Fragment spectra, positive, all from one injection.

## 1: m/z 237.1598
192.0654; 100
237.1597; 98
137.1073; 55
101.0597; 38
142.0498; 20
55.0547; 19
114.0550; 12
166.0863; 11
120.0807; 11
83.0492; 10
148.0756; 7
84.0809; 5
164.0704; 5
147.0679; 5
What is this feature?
Ion C13H21N2O2+, likely [M+H]+ of C13H20N2O2; structure open. A better scan would help confirm this. (p = 0.78). Eluted at 58 s.
Structure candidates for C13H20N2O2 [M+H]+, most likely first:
  N-(4-aminobutyl)-3-(4-hydroxyphenyl)propanimidic acid, NCCCCNC(=O)CCc1ccc(O)cc1 (0.18)
  N-(4-aminobutyl)-3-(2-hydroxyphenyl)propanamide, NCCCCNC(=O)CCc1ccccc1O (0.10)
  not listed (0.72)
Assigned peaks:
  55.0547 C4H7+ (C9H14N2O2 lost)
  83.0492 C5H7O+ (C8H14N2O lost)
  84.0809 C5H10N+ (C8H11NO2 lost)
  101.0597 C5H9O2+ (C8H12N2 lost)
  114.0550 C5H8NO2+ (C8H13N lost)
  120.0807 C8H10N+ (C5H11NO2 lost)
  137.1073 C8H13N2+ (C5H8O2 lost)
  148.0756 C9H10NO+ (C4H11NO lost)
  164.0704 C9H10NO2+ (C4H11N lost)
  166.0863 C9H12NO2+ (C4H9N lost)
  237.1597 C13H21N2O2+ precursor

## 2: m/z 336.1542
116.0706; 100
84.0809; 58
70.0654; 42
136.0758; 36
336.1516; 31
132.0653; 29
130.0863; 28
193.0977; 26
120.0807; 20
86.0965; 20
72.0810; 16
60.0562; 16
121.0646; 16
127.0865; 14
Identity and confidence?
Ion C16H22N3O5+, likely [M+H]+ of C16H21N3O5; structure open. Likely class: Carboxylic acids and derivatives. (p = 0.82). Eluted at 59 s.
Structure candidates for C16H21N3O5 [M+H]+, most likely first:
  Gly-Tyr-Pro, NCC(=O)NC(Cc1ccc(O)cc1)C(=O)N1CCCC1C(=O)O (0.14)
  not listed (0.86)
Assigned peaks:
  70.0654 C4H8N+
  72.0810 C4H10N+
  84.0809 C5H10N+
  86.0965 C5H12N+
  116.0706 C5H10NO2+
  120.0807 C8H10N+
  121.0646 C8H9O+
  127.0865 C6H11N2O+
  130.0863 C6H12NO2+
  132.0653 C5H10NO3+
  136.0758 C8H10NO+
  193.0977 C10H13N2O2+ (C6H9NO3 lost)
  336.1516 C16H22N3O5+ precursor

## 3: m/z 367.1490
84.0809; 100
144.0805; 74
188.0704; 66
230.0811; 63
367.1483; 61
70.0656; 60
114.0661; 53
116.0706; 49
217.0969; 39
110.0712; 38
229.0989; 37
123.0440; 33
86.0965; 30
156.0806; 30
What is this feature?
Likely 1-beta-D-Glucopyranosyl-L-tryptophan, NC(Cc1cn(C2OC(CO)C(O)C(O)C2O)c2ccccc12)C(=O)O or a close isomer (C17H22N2O7, [M+H]+). (p = 0.70). Eluted at 61 s.
Structure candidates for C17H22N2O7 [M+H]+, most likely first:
  1-beta-D-Glucopyranosyl-L-tryptophan, NC(Cc1cn(C2OC(CO)C(O)C(O)C2O)c2ccccc12)C(=O)O (0.21)
  Tryptophan 2-C-mannoside, NC(Cc1c(C2OC(CO)C(O)C(O)C2O)[nH]c2ccccc12)C(=O)O (0.07)
  not listed (0.72)
Assigned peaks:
  70.0656 C4H8N+
  84.0809 C5H10N+
  86.0965 C5H12N+
  116.0706 C5H10NO2+
  123.0440 C7H7O2+
  144.0805 C10H10N+
  156.0806 C11H10N+
  188.0704 C11H10NO2+ (C6H13NO5 lost)
  217.0969 C12H13N2O2+ (C5H10O5 lost)
  230.0811 C13H12NO3+ (C4H11NO4 lost)
  367.1483 C17H23N2O7+ precursor

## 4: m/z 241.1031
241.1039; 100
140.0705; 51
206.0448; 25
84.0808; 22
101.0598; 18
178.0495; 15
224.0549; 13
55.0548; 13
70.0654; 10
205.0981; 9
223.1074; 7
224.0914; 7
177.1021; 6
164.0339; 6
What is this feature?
Unassigned. Eluted at 67 s.

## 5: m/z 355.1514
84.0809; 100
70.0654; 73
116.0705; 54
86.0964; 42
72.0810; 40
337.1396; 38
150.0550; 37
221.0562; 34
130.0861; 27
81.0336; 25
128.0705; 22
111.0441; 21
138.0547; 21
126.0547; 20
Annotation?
Small ions: 116.0705 C5H10NO2+, 86.0964 C5H12N+, 84.0809 C5H10N+, 72.0810 C4H10N+, 70.0654 C4H8N+. Tentative formulas, best first: C16H23N2O7+ (96% of fragment height). Eluted at 68 s.

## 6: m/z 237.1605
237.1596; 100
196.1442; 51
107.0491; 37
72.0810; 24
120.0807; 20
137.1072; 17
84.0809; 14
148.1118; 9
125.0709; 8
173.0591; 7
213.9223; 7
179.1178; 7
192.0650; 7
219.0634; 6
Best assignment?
Ion C13H21N2O2+, likely [M+H]+ of C13H20N2O2; structure open. (p = 0.76). Eluted at 69 s.
Structure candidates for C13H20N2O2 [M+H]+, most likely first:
  N-(4-aminobutyl)-3-(4-hydroxyphenyl)propanimidic acid, NCCCCNC(=O)CCc1ccc(O)cc1 (0.48)
  N-(4-aminobutyl)-3-(2-hydroxyphenyl)propanamide, NCCCCNC(=O)CCc1ccccc1O (0.03)
  not listed (0.49)
Assigned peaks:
  72.0810 C4H10N+ (C9H11NO2 lost)
  84.0809 C5H10N+ (C8H11NO2 lost)
  107.0491 C7H7O+ (C6H14N2O lost)
  120.0807 C8H10N+ (C5H11NO2 lost)
  125.0709 C6H9N2O+ (C7H12O lost)
  137.1072 C8H13N2+ (C5H8O2 lost)
  148.1118 C10H14N+ (C3H7NO2 lost)
  179.1178 C10H15N2O+ (C3H6O lost)
  237.1596 C13H21N2O2+ precursor

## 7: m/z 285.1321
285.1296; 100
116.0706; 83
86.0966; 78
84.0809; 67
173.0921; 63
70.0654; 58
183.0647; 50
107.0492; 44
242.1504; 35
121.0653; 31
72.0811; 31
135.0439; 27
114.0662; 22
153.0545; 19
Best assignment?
Small ions: 121.0653 C8H9O+, 116.0706 C5H10NO2+, 86.0966 C5H12N+, 84.0809 C5H10N+, 72.0811 C4H10N+, 70.0654 C4H8N+. Eluted at 75 s.

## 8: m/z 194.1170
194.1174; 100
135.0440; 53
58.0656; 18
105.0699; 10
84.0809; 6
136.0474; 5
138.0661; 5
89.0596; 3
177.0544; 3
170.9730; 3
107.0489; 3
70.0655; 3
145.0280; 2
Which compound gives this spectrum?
Ion C11H16NO2+, likely [M+H]+ of C11H15NO2; structure open. (p = 0.90). Eluted at 76 s.
Assigned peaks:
  58.0656 C3H8N+ (C8H8O2 lost)
  70.0655 C4H8N+ (C7H8O2 lost)
  84.0809 C5H10N+ (C6H6O2 lost)
  105.0699 C8H9+ (C3H7NO2 lost)
  107.0489 C7H7O+ (C4H9NO lost)
  135.0440 C8H7O2+ (C3H9N lost)
  194.1174 C11H16NO2+ precursor

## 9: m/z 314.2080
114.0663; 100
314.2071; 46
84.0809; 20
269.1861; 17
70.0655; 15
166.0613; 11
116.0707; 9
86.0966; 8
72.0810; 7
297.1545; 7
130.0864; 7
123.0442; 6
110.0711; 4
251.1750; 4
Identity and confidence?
Ion C15H28N3O4+, likely [M+H]+ of C15H27N3O4; structure open. (p = 0.75). Eluted at 78 s.
Assigned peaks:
  70.0655 C4H8N+
  72.0810 C4H10N+
  84.0809 C5H10N+
  86.0966 C5H12N+
  110.0711 C5H8N3+
  114.0663 C4H8N3O+
  123.0442 C7H7O2+ (C8H21N3O2 lost)
  130.0864 C6H12NO2+ (C9H16N2O2 lost)
  166.0613 C7H8N3O2+ (C8H20O2 lost)
  251.1750 C14H23N2O2+ (CH5NO2 lost)
  269.1861 C14H25N2O3+ (CH3NO lost)
  314.2071 C15H28N3O4+ precursor

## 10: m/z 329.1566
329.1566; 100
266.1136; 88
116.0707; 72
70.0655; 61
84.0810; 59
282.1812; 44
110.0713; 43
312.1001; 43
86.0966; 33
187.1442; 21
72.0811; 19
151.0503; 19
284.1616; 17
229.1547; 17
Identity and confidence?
Ion formula probably C12H21N6O5+. The call may need more than this one scan. (p = 0.61). Eluted at 80 s.
Assigned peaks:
  70.0655 C4H8N+
  72.0811 C4H10N+
  84.0810 C5H10N+
  86.0966 C5H12N+
  110.0713 C5H8N3+
  116.0707 C5H10NO2+
  151.0503 C7H7N2O2+ (C5H14N4O3 lost)
  187.1442 C9H19N2O2+ (C3H2N4O3 lost)
  329.1566 C12H21N6O5+ precursor

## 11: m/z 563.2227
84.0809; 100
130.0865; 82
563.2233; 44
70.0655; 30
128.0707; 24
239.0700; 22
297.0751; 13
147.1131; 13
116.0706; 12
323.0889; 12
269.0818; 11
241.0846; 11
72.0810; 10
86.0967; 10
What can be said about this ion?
Ion C27H35N2O11+, likely [M+H]+ of C27H34N2O11; structure open. (p = 0.70). Eluted at 80 s.
Assigned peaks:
  70.0655 C4H8N+
  72.0810 C4H10N+
  84.0809 C5H10N+
  86.0967 C5H12N+
  116.0706 C5H10NO2+
  128.0707 C6H10NO2+
  130.0865 C6H12NO2+
  147.1131 C6H15N2O2+
  239.0700 C15H11O3+
  241.0846 C15H13O3+
  269.0818 C16H13O4+
  297.0751 C17H13O5+
  323.0889 C14H15N2O7+
  563.2233 C27H35N2O11+ precursor

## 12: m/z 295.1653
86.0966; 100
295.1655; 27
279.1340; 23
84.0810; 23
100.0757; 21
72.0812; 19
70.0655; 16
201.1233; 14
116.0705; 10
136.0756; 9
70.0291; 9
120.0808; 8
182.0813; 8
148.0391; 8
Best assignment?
Likely H-Leu-Tyr-OH, CC(C)CC(N)C(=O)NC(Cc1ccc(O)cc1)C(=O)O or a close isomer (C15H22N2O4, [M+H]+). Likely class: Carboxylic acids and derivatives. (p = 0.79). Eluted at 80 s.
Structure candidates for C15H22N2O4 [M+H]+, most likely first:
  H-Leu-Tyr-OH, CC(C)CC(N)C(=O)NC(Cc1ccc(O)cc1)C(=O)O (0.31)
  Ile-Tyr, CCC(C)C(N)C(=O)NC(Cc1ccc(O)cc1)C(=O)O (0.09)
  not listed (0.60)
Assigned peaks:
  70.0291 C3H4NO+
  70.0655 C4H8N+
  72.0812 C4H10N+
  84.0810 C5H10N+
  86.0966 C5H12N+
  100.0757 C5H10NO+ (C10H13NO3 lost)
  116.0705 C5H10NO2+ (C10H13NO2 lost)
  120.0808 C8H10N+ (C7H13NO4 lost)
  136.0756 C8H10NO+ (C7H13NO3 lost)
  148.0391 C8H6NO2+ (C7H17NO2 lost)
  182.0813 C9H12NO3+ (C6H11NO lost)
  201.1233 C9H17N2O3+ (C6H6O lost)
  279.1340 C14H19N2O4+ (CH4 lost)
  295.1655 C15H23N2O4+ precursor

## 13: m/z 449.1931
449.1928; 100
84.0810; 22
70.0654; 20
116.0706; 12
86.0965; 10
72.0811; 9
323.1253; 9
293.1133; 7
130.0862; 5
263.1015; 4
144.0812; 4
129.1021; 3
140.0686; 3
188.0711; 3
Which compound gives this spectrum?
Small ions: 144.0812 C10H10N+, 116.0706 C5H10NO2+, 86.0965 C5H12N+, 84.0810 C5H10N+, 72.0811 C4H10N+, 70.0654 C4H8N+. Eluted at 81 s.

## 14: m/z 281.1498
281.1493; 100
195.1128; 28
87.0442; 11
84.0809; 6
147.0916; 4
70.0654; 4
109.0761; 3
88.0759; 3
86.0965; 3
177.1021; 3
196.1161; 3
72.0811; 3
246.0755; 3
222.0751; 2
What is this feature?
Ion formula C14H21N2O4+; adduct and structure open. A better scan would help confirm this. (p = 0.95). Eluted at 83 s.
Assigned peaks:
  70.0654 C4H8N+
  72.0811 C4H10N+
  84.0809 C5H10N+ (C9H11NO4 lost)
  86.0965 C5H12N+ (C9H9NO4 lost)
  87.0442 C4H7O2+ (C10H14N2O2 lost)
  88.0759 C4H10NO+ (C10H11NO3 lost)
  109.0761 C6H9N2+ (C8H12O4 lost)
  147.0916 C9H11N2+ (C5H10O4 lost)
  177.1021 C10H13N2O+ (C4H8O3 lost)
  195.1128 C10H15N2O2+ (C4H6O2 lost)
  222.0751 C11H12NO4+ (C3H9N lost)
  281.1493 C14H21N2O4+ precursor

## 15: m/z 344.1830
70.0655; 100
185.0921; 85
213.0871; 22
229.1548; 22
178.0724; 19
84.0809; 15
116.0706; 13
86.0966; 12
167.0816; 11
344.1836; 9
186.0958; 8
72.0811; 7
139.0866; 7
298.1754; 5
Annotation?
Tentatively Asp-Pro-Ile, CCC(C)C(NC(=O)C1CCCN1C(=O)C(N)CC(=O)O)C(=O)O or a related isomer (C15H25N3O6, [M+H]+). (p = 0.51). Eluted at 86 s.
Structure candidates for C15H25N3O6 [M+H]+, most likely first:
  Asp-Pro-Ile, CCC(C)C(NC(=O)C1CCCN1C(=O)C(N)CC(=O)O)C(=O)O (0.25)
  Asp-Pro-Leu, CC(C)CC(NC(=O)C1CCCN1C(=O)C(N)CC(=O)O)C(=O)O (0.05)
  Asp-Ile-Pro, CCC(C)C(NC(=O)C(N)CC(=O)O)C(=O)N1CCCC1C(=O)O (0.04)
  Pro-Asp-Ile, CCC(C)C(NC(=O)C(CC(=O)O)NC(=O)C1CCCN1)C(=O)O (0.03)
  not listed (0.63)
Assigned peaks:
  70.0655 C4H8N+
  72.0811 C4H10N+
  84.0809 C5H10N+
  86.0966 C5H12N+
  116.0706 C5H10NO2+
  139.0866 C7H11N2O+
  167.0816 C8H11N2O2+ (C7H15NO4 lost)
  185.0921 C8H13N2O3+ (C7H13NO3 lost)
  213.0871 C9H13N2O4+ (C6H13NO2 lost)
  229.1548 C11H21N2O3+ (C4H5NO3 lost)
  298.1754 C14H24N3O4+ (CH2O2 lost)
  344.1836 C15H26N3O6+ precursor

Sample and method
Organism: Mus musculus
Acquired on: Q Exactive
Study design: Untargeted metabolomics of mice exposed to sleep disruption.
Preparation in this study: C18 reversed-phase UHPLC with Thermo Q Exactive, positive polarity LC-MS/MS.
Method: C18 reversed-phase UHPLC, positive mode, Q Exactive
Treatment: sleep disruption (group not specified)
Strain: C57BL/6N
Study: ONR MouseStudy
Repository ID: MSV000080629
